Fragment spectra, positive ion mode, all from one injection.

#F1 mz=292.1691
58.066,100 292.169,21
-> Ion C20H22NO+, likely [M+H]+ of C20H21NO; structure open. (p = 0.85). tR 3.4 min.
Possible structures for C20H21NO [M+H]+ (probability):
  0.31 Cotriptyline, CN(C)CC(=O)C=C1c2ccccc2CCc2ccccc21
  0.69 not listed
Assigned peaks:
  292.169 C20H22NO+ precursor
  58.066 C3H8N+

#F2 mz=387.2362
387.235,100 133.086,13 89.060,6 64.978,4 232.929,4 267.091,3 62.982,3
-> Ion C18H36NaO7+, likely [M+Na]+ of C18H36O7; structure open. This ion alone may not settle the call. (p = 0.87). tR 3.3 min.
Assigned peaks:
  387.235 C18H36NaO7+ precursor
  133.086 C6H13O3+
  89.060 C4H9O2+

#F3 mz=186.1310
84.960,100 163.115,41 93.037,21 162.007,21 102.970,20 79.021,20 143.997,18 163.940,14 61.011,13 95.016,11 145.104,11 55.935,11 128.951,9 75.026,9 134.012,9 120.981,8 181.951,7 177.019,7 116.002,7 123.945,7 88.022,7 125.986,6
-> Tentative composition C10H20NS+. Much of the strong signal is not assigned to this ion. tR 3.5 min.

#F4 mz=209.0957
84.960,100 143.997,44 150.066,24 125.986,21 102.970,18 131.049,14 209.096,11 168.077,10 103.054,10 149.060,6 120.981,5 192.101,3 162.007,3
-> Probably not a sample metabolite as such: calcium adduct ion, CaC9H17N2O+. (p = 0.62). tR 3.1 min.

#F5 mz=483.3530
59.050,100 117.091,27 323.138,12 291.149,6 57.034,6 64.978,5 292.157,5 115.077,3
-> [M+H]+ of C24H50O9; best candidate, uncertain: PPG (8), CC(O)COC(C)COC(C)COC(C)COC(C)COC(C)COC(C)COC(C)CO. Class: Organooxygen compounds. (p = 0.70). tR 3.9 min.
Possible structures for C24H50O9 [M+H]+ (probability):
  0.70 PPG (8), CC(O)COC(C)COC(C)COC(C)COC(C)COC(C)COC(C)COC(C)CO
  0.05 CC(O)COCC(C)OC(C)(C)OC(C)COCC(C)OC(C)(C)OC(C)COCC(C)O
  0.03 CC(O)COC(C)COC(C)COC(C)COCC(C)OCC(C)OCC(C)OCC(C)O
  0.22 not listed
Assigned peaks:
  117.091 C6H13O2+
  59.050 C3H7O+
  57.034 C3H5O+

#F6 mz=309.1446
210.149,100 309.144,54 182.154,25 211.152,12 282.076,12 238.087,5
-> Tentative formulas, best first: C15H21N2O5+, score 0.66. The first would be C15H20N2O5 as [M+H]+. Assuming C15H21N2O5+: main product ions: 238.087 C15H12NO2+, 210.149 C12H20NO2+. tR 3.9 min.

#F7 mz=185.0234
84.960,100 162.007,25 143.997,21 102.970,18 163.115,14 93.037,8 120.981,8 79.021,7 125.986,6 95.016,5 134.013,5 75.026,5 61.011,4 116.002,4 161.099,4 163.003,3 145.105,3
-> Probably not a sample metabolite as such: calcium adduct ion, CaC5H9N2O3+. (p = 0.93). tR 2.9 min.

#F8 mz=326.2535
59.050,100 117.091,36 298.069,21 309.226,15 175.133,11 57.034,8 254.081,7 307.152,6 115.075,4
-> [M+NH4]+ of C15H32O6; best candidate, uncertain: PPG (5), CC(O)COC(C)COC(C)COC(C)COC(C)CO. Class: Organooxygen compounds. (p = 0.69). tR 2.9 min.
Possible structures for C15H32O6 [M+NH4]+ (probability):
  0.69 PPG (5), CC(O)COC(C)COC(C)COC(C)COC(C)CO
  0.09 OCCCOCCCOCCCOCCCOCCCO
  0.03 CC(O)COCC(C)OC(C)COCC(C)OC(C)CO
  0.19 not listed
Assigned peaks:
  309.226 C15H33O6+ (NH3 lost)
  175.133 C9H19O3+
  117.091 C6H13O2+
  59.050 C3H7O+
  57.034 C3H5O+

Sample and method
Organism or sample type: Mus musculus
Acquired on: Q Exactive
Study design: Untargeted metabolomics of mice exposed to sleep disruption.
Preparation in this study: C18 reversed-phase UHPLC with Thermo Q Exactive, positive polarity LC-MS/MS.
Run type: standard
Method: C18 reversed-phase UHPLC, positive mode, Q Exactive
Material: standard mix
Strain: C57BL/6N
Study: ONR MouseStudy
